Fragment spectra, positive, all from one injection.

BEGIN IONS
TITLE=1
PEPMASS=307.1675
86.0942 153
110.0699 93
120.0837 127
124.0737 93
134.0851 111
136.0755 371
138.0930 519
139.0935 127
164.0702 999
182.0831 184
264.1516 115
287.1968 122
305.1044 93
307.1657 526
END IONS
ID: Tentative composition C16H23N2O4+. A better scan would help confirm this. Observed at 183 s.
Peak assignments: 307.1657: C16H23N2O4+ precursor; 182.0831: C9H12NO3+ (loss of C7H11NO); 164.0702: C9H10NO2+ (loss of C7H13NO2); 138.0930: C8H12NO+ (loss of C8H11NO3); 136.0755: C8H10NO+ (loss of C8H13NO3)

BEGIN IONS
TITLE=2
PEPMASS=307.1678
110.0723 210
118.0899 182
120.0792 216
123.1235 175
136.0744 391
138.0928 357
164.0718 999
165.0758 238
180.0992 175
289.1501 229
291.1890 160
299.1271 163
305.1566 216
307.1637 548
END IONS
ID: Tentative composition C16H23N2O4+. A better scan would help confirm this. Observed at 184 s.
Peak assignments: 164.0718: C9H10NO2+ (loss of C7H13NO2); 138.0928: C8H12NO+ (loss of C8H11NO3)

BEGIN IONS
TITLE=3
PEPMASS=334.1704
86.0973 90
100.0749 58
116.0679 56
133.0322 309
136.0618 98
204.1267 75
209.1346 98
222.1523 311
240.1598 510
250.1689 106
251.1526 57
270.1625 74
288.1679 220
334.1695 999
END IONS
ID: C15H28NO5S+; most likely C15H27NO5S as [M+H]+. No structure assigned. Likely class: Carboxylic acids and derivatives. A better scan would help confirm this. Observed at 178 s.
Possible structures for C15H27NO5S [M+H]+ (probability): CSCCC(NC(=O)CCCCCCCCC(=O)O)C(=O)O (in silico), p=13%; something else, p=87%
Peak assignments: 334.1695: C15H28NO5S+ precursor; 240.1598: C13H22NO3+ (loss of C2H6O2S); 222.1523: C10H24NO2S+ (loss of C5H4O3); 136.0618: C4H10NO4+ (loss of C11H18OS); 133.0322: C5H9O2S+; 100.0749: C5H10NO+; 86.0973: C5H12N+

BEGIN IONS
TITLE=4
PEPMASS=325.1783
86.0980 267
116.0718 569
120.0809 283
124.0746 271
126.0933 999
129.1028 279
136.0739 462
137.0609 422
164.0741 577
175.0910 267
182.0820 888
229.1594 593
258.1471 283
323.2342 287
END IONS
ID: Tentative composition C16H25N2O5+. This ion alone may not settle the call. Observed at 176 s.
Peak assignments: 182.0820: C9H12NO3+ (loss of C7H13NO2); 137.0609: C8H9O2+ (loss of C8H16N2O3); 129.1028: C6H13N2O+ (loss of C10H12O4); 126.0933: C7H12NO+ (loss of C9H13NO4); 120.0809: C8H10N+; 116.0718: C5H10NO2+; 86.0980: C5H12N+

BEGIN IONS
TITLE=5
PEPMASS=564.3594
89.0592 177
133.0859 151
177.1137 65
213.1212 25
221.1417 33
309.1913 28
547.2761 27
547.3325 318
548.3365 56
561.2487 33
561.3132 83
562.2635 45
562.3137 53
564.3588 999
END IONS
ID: Likely dodecaethylene glycol, OCCOCCOCCOCCOCCOCCOCCOCCOCCOCCOCCOCCO (C24H50O13, [M+NH4]+). Likely class: Organooxygen compounds. Observed at 181 s.
Possible structures for C24H50O13 [M+NH4]+ (probability): dodecaethylene glycol, OCCOCCOCCOCCOCCOCCOCCOCCOCCOCCOCCOCCO, p=83%; something else, p=17%
Peak assignments: 564.3588: C24H54NO13+ precursor; 547.3325: C24H51O13+ (loss of NH3); 309.1913: C14H29O7+ (*CCOCCOCCOCCOCCOCCOCCO); 177.1137: C8H17O4+ (*CCOCCOCCOCCO); 133.0859: C6H13O3+ (*CCOCCOCCO); 89.0592: C4H9O2+ (*CCOCCO)

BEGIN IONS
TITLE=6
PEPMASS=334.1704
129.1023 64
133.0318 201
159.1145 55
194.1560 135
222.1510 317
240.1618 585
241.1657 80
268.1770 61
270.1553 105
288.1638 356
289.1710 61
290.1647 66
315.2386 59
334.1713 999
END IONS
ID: C15H28NO5S+; most likely C15H27NO5S as [M+H]+. No structure assigned. Likely class: Carboxylic acids and derivatives. A better scan would help confirm this. Observed at 177 s.
Possible structures for C15H27NO5S [M+H]+ (probability): CSCCC(NC(=O)CCCCCCCCC(=O)O)C(=O)O (in silico), p=13%; something else, p=87%
Peak assignments: 334.1713: C15H28NO5S+ precursor; 288.1638: C14H26NO3S+ (loss of CH2O2); 270.1553: C14H24NO2S+ (loss of CH2O2 + H2O); 240.1618: C13H22NO3+ (loss of C2H6O2S); 194.1560: C12H20NO+ (loss of C3H8O4S); 133.0318: C5H9O2S+

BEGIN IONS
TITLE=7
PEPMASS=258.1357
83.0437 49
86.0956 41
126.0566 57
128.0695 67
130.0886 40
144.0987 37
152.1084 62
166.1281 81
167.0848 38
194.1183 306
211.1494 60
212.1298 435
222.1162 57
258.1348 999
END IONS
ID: Tentative composition C12H20NO5+. Likely class: Carboxylic acids and derivatives. Observed at 176 s.
Peak assignments: 258.1348: C12H20NO5+ precursor; 212.1298: C11H18NO3+ (loss of CH2O2); 194.1183: C11H16NO2+ (loss of CH2O2 + H2O); 152.1084: C9H14NO+ (loss of C3H6O4); 126.0566: C6H8NO2+ (loss of C6H12O3); 86.0956: C5H12N+ (loss of C7H8O5)

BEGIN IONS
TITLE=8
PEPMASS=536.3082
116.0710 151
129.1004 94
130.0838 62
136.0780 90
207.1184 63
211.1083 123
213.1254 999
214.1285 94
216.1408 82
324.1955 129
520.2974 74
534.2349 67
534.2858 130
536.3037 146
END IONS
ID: Tentative composition C26H42N5O7+. A better scan would help confirm this. Observed at 181 s.
Peak assignments: 536.3037: C26H42N5O7+ precursor; 216.1408: C14H18NO+; 213.1254: C10H17N2O3+; 211.1083: C10H15N2O3+; 207.1184: C16H15+; 116.0710: C5H10NO2+

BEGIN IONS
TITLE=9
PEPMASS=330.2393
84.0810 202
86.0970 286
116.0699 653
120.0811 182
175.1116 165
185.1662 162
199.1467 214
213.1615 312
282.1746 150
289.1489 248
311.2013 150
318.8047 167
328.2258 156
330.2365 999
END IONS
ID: Formula candidates: C16H32N3O4+ (68% of fragment height). If right, neutral C16H31N3O4, [M+H]+. Assuming C16H32N3O4+: fragments: 213.1615 C11H21N2O2+, 199.1467 C10H19N2O2+, 185.1662 C10H21N2O+, 175.1116 C12H15O+, 120.0811 C8H10N+, 116.0699 C5H10NO2+, 86.0970 C5H12N+, 84.0810 C5H10N+. Observed at 182 s.

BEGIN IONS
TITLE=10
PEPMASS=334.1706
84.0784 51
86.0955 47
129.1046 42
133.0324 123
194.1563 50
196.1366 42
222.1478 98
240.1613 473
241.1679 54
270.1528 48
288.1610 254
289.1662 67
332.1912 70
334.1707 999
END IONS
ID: C15H28NO5S+; most likely C15H27NO5S as [M+H]+. No structure assigned. A better scan would help confirm this. Observed at 176 s.
Possible structures for C15H27NO5S [M+H]+ (probability): CSCCC(NC(=O)CCCCCCCCC(=O)O)C(=O)O (in silico), p=12%; something else, p=88%
Peak assignments: 334.1707: C15H28NO5S+ precursor; 270.1528: C14H24NO2S+ (loss of CH2O2 + H2O); 240.1613: C13H22NO3+ (loss of C2H6O2S); 194.1563: C12H20NO+ (loss of C3H8O4S); 133.0324: C5H9O2S+; 86.0955: C5H12N+

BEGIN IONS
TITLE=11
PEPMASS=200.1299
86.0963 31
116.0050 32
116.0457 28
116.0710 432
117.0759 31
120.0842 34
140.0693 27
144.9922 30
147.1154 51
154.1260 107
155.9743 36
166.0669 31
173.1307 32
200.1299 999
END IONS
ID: C10H18NO3+; most likely C10H17NO3 as [M+H]+. No structure assigned. Observed at 184 s.
Peak assignments: 200.1299: C10H18NO3+ precursor; 116.0710: C5H10NO2+ (loss of C5H8O); 86.0963: C5H12N+ (loss of C5H6O3)

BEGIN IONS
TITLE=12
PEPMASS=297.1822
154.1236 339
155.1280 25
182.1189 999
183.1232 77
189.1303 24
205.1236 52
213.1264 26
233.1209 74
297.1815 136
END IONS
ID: C15H25N2O4+; most likely C15H24N2O4 as [M+H]+. No structure assigned. Observed at 188 s.
Peak assignments: 297.1815: C15H25N2O4+ precursor; 205.1236: C13H17O2+ (loss of C2H8N2O2); 182.1189: C10H16NO2+ (loss of C5H9NO2); 154.1236: C9H16NO+ (loss of C6H9NO3)

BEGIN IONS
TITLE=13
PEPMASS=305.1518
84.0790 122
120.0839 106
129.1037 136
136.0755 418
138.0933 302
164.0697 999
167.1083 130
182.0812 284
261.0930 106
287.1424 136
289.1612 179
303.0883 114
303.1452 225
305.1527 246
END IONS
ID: Losses from the precursor: H2O to 287.1424. Small ions: 138.0933 C8H12NO+. Formula candidates: C16H21N2O4+ (51% of fragment height); C13H25N2O4S+ (75% of fragment height). Observed at 182 s.

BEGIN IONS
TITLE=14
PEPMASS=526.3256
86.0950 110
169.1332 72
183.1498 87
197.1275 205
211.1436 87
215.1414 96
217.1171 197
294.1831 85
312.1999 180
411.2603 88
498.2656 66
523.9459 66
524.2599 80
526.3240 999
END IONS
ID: C25H44N5O7+; most likely C25H43N5O7 as [M+H]+. No structure assigned. Likely class: Polypeptides. A better scan would help confirm this. Observed at 187 s.
Peak assignments: 526.3240: C25H44N5O7+ precursor; 411.2603: C20H35N4O5+ (loss of C5H9NO2); 294.1831: C15H24N3O3+; 215.1414: C10H19N2O3+; 183.1498: C10H19N2O+; 169.1332: C9H17N2O+

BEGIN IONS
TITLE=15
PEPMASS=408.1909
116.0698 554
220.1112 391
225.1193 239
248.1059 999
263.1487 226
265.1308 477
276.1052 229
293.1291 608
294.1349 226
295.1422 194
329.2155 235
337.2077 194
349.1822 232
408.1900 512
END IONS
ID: Small ions: 116.0698 C5H10NO2+. Observed at 175 s.

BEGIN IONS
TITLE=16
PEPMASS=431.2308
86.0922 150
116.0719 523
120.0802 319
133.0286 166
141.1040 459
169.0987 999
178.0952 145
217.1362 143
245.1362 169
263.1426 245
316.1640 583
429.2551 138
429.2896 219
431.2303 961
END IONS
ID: C22H31N4O5+; most likely C22H30N4O5 as [M+H]+. No structure assigned. Likely class: Polypeptides. A better scan would help confirm this. Observed at 180 s.
Possible structures for C22H30N4O5 [M+H]+ (probability): CC(N)C(=O)N1CCCC1C(=O)NC(Cc1ccccc1)C(=O)N1CCCC1C(=O)O (in silico), p=7%; CC(NC(=O)C1CCCN1)C(=O)NC(Cc1ccccc1)C(=O)N1CCCC1C(=O)O (in silico), p=3%; something else, p=90%
Peak assignments: 431.2303: C22H31N4O5+ precursor; 316.1640: C17H22N3O3+ (loss of C5H9NO2); 217.1362: C13H17N2O+; 169.0987: C8H13N2O2+; 141.1040: C7H13N2O+; 133.0286: C8H5O2+; 120.0802: C8H10N+; 116.0719: C5H10NO2+

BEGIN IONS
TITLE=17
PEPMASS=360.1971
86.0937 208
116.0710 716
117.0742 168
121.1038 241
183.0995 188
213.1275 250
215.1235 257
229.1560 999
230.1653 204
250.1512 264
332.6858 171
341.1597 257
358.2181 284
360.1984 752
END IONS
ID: C16H30N3O4S+; most likely C16H29N3O4S as [M+H]+. No structure assigned. A better scan would help confirm this. Observed at 186 s.
Peak assignments: 360.1984: C16H30N3O4S+ precursor; 230.1653: C14H20N3+ (loss of C2H10O4S); 229.1560: C11H21N2O3+ (loss of C5H9NOS); 215.1235: C10H19N2OS+ (loss of C6H11NO3); 213.1275: C15H17O+ (loss of CH13N3O3S); 116.0710: C5H10NO2+

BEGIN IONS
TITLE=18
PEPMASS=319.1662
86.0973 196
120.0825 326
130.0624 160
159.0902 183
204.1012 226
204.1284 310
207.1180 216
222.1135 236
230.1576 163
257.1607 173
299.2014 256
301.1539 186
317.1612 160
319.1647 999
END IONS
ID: Tentative composition C17H23N2O4+. A better scan would help confirm this. Observed at 185 s.
Peak assignments: 319.1647: C17H23N2O4+ precursor; 301.1539: C17H21N2O3+ (loss of H2O); 222.1135: C12H16NO3+ (loss of C5H7NO); 207.1180: C16H15+ (loss of CH8N2O4); 204.1012: C12H14NO2+ (loss of C5H9NO2); 120.0825: C8H10N+ (loss of C9H13NO4); 86.0973: C5H12N+

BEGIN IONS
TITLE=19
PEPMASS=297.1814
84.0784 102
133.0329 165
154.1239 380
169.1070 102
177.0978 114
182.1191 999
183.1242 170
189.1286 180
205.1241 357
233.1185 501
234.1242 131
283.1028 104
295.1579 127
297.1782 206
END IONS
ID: C15H25N2O4+; most likely C15H24N2O4 as [M+H]+. No structure assigned. A better scan would help confirm this. Observed at 186 s.
Peak assignments: 233.1185: C14H17O3+ (loss of CH8N2O); 205.1241: C13H17O2+ (loss of C2H8N2O2); 189.1286: C13H17O+ (loss of C2H8N2O3); 182.1191: C10H16NO2+ (loss of C5H9NO2); 154.1239: C9H16NO+ (loss of C6H9NO3)

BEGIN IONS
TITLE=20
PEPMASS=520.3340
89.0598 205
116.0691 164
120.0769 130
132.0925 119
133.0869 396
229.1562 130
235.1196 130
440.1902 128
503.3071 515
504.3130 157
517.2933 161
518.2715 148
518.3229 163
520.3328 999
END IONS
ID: Tentatively undecaethylene glycol, OCCOCCOCCOCCOCCOCCOCCOCCOCCOCCOCCO or a related isomer (C22H46O12, [M+NH4]+). Observed at 176 s.

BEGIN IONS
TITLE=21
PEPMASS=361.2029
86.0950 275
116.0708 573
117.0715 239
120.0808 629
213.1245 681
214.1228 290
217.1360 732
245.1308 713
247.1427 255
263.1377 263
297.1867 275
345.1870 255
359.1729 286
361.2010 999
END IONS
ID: Losses from the precursor: CH2O2 + H2O to 297.1867. Small ions: 116.0708 C5H10NO2+. Observed at 180 s.

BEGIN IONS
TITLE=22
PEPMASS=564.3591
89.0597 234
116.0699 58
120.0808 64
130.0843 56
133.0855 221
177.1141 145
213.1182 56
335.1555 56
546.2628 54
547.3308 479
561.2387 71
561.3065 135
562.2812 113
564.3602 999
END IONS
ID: Likely dodecaethylene glycol, OCCOCCOCCOCCOCCOCCOCCOCCOCCOCCOCCOCCO (C24H50O13, [M+NH4]+). Observed at 180 s.
Possible structures for C24H50O13 [M+NH4]+ (probability): dodecaethylene glycol, OCCOCCOCCOCCOCCOCCOCCOCCOCCOCCOCCOCCO, p=83%; something else, p=17%
Peak assignments: 564.3602: C24H54NO13+ precursor; 547.3308: C24H51O13+ (loss of NH3); 177.1141: C8H17O4+ (*CCOCCOCCOCCO); 133.0855: C6H13O3+ (*CCOCCOCCO); 89.0597: C4H9O2+ (*CCOCCO)

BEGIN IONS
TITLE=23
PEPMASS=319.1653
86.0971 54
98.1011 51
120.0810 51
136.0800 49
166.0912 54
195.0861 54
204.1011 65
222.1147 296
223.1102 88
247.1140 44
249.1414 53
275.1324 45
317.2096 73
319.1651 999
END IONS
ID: Tentative composition C17H23N2O4+. A better scan would help confirm this. Observed at 187 s.

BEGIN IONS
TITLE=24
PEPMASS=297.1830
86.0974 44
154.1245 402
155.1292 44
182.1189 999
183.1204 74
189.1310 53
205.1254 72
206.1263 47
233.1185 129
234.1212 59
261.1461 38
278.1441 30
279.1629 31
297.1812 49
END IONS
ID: C15H25N2O4+; most likely C15H24N2O4 as [M+H]+. No structure assigned. Observed at 187 s.
Peak assignments: 297.1812: C15H25N2O4+ precursor; 233.1185: C14H17O3+ (loss of CH8N2O); 182.1189: C10H16NO2+ (loss of C5H9NO2); 154.1245: C9H16NO+ (loss of C6H9NO3); 86.0974: C5H12N+

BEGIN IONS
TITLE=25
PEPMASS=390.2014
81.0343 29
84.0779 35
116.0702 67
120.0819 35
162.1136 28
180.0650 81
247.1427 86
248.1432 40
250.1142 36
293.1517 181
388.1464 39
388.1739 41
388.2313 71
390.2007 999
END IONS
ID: Tentative composition C18H29N3NaO5+. This ion alone may not settle the call. Observed at 183 s.
Peak assignments: 390.2007: C18H29N3NaO5+ precursor; 293.1517: C15H21N2O4+ (loss of C3H8NNaO); 247.1427: C12H20N2NaO2+ (loss of C6H9NO3); 162.1136: C7H16NO3+; 120.0819: C8H10N+; 116.0702: C5H10NO2+; 81.0343: C5H5O+

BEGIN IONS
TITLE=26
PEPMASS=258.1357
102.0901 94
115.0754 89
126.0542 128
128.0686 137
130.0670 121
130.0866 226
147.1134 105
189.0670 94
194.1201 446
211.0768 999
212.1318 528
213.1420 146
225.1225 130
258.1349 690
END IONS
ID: Tentative composition C12H20NO5+. A better scan would help confirm this. Observed at 178 s.

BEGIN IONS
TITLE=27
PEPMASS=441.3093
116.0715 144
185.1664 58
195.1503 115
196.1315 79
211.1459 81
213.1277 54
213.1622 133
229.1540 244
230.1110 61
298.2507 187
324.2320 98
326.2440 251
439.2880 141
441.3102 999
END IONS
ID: C22H41N4O5+; most likely C22H40N4O5 as [M+H]+. No structure assigned. Observed at 177 s.
Peak assignments: 441.3102: C22H41N4O5+ precursor; 326.2440: C17H32N3O3+ (loss of C5H9NO2); 298.2507: C16H32N3O2+ (loss of C6H9NO3); 229.1540: C11H21N2O3+; 213.1622: C11H21N2O2+; 213.1277: C15H17O+; 211.1459: C11H19N2O2+; 196.1315: C6H18N3O4+; 195.1503: C11H19N2O+; 185.1664: C10H21N2O+; 116.0715: C5H10NO2+

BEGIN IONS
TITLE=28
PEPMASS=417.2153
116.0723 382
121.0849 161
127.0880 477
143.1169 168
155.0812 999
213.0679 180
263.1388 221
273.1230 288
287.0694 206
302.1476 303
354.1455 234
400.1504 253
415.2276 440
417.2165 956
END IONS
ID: C21H29N4O5+; most likely C21H28N4O5 as [M+H]+. No structure assigned. Likely class: Polypeptides. A better scan would help confirm this. Observed at 177 s.
Possible structures for C21H28N4O5 [M+H]+ (probability): NCC(=O)N1CCCC1C(=O)NC(Cc1ccccc1)C(=O)N1CCCC1C(=O)O (in silico), p=13%; something else, p=87%
Peak assignments: 417.2165: C21H29N4O5+ precursor; 354.1455: C19H20N3O4+ (loss of C2H9NO); 287.0694: C14H11N2O5+ (loss of C7H18N2); 263.1388: C14H19N2O3+ (loss of C7H10N2O2); 213.0679: C12H9N2O2+; 155.0812: C7H11N2O2+; 143.1169: C7H15N2O+; 127.0880: C6H11N2O+; 116.0723: C5H10NO2+

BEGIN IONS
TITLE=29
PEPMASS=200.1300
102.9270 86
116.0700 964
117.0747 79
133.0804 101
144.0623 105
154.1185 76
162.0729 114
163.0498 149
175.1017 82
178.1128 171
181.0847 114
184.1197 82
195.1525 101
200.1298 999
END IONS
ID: C10H18NO3+; most likely C10H17NO3 as [M+H]+. No structure assigned. Likely class: Carboxylic acids and derivatives. A better scan would help confirm this. Observed at 187 s.
Possible structures for C10H17NO3 [M+H]+ (probability): 1-(2-methylbutanoyl)pyrrolidine-2-carboxylic acid, CCC(C)C(=O)N1CCCC1C(=O)O, p=13%; 1-(3-methylbutanoyl)pyrrolidine-2-carboxylic acid, CC(C)CC(=O)N1CCCC1C(=O)O, p=13%; 1-(2,2-dimethylpropanoyl)pyrrolidine-2-carboxylic acid, CC(C)(C)C(=O)N1CCCC1C(=O)O, p=4%; something else, p=70%
Peak assignments: 200.1298: C10H18NO3+ precursor; 116.0700: C5H10NO2+ (loss of C5H8O)

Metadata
Organism or sample type: Mus musculus
Mass spectrometer: maXis
Preparation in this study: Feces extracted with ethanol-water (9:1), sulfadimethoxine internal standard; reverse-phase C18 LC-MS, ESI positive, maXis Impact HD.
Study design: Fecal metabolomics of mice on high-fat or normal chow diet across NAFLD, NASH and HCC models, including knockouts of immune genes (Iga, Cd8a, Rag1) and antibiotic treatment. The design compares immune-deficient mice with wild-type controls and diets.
Sample: treatment: high-fat diet; strain: C57Bl/6; antibiotics: none; time: 11 months; extract: ethanol-water (9:1); method: reverse phase C18, ESI positive, maXis Impact HD; health: NASH, obese, no IgM; material: feces
Study: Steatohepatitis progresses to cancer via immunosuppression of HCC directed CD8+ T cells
